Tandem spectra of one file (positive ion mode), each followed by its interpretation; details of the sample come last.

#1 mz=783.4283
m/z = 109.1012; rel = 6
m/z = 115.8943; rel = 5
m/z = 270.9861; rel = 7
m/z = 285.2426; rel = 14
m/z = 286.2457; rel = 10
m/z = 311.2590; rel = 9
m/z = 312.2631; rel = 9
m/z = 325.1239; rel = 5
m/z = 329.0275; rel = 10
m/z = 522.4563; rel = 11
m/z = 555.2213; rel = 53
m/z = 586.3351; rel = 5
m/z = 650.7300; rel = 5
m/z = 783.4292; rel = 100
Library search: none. No formula scored well. Small ions: 109.1012 C8H13+. Elutes at 785 s.

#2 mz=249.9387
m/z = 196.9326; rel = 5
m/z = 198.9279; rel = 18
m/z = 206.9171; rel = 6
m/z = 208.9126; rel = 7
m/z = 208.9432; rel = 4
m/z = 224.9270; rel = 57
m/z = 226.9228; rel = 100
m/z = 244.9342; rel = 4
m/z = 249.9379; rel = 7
Reads as inorganic or metal-containing ion. Elutes at 793 s.

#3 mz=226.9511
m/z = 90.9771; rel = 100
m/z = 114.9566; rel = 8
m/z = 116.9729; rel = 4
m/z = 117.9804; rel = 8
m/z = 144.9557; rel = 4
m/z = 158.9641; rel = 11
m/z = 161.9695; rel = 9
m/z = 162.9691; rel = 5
Reads as inorganic or metal-containing ion. Elutes at 784 s.

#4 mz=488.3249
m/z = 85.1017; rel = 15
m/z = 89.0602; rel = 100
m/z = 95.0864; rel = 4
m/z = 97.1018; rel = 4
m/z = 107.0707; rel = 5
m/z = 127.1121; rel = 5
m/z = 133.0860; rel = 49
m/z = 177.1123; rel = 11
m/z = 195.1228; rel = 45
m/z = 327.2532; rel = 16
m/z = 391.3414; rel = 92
Likely CCCCCCCCCCCCCCOCCOCCOCCOCCOS(=O)(=O)O or a close isomer (C22H46O8S, [M+NH4]+). Likely class: Organic sulfuric acids and derivatives. Elutes at 741 s.
Ranked candidates for C22H46O8S [M+NH4]+: 0.74 CCCCCCCCCCCCCCOCCOCCOCCOCCOS(=O)(=O)O | 0.26 not listed
Peak formulas, by exact mass: m/z 85.1017 C6H13+ | m/z 89.0602 C4H9O2+ | m/z 95.0864 C7H11+ | m/z 97.1018 C7H13+ | m/z 107.0707 C4H11O3+ | m/z 127.1121 C8H15O+ | m/z 177.1123 C8H17O4+ | m/z 195.1228 C8H19O5+ | m/z 327.2532 C19H35O4+

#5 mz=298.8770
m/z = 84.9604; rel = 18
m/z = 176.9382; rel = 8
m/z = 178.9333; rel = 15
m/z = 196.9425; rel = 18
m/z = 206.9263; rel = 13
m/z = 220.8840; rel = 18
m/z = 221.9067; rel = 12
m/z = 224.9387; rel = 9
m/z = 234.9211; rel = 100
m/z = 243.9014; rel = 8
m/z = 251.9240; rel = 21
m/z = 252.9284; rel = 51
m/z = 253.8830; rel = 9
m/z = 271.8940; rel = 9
Reads as inorganic or metal-containing ion. Elutes at 788 s.

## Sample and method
Source given for the study: environmental samples
Instrument: Q Exactive
Dose: 1 ng
Material: seawater extracted on PPL resin
Storage ph: 2
Setting: coastal seawater pier
Time: 20 h
Treatment: xenobiotic mix spike
Project: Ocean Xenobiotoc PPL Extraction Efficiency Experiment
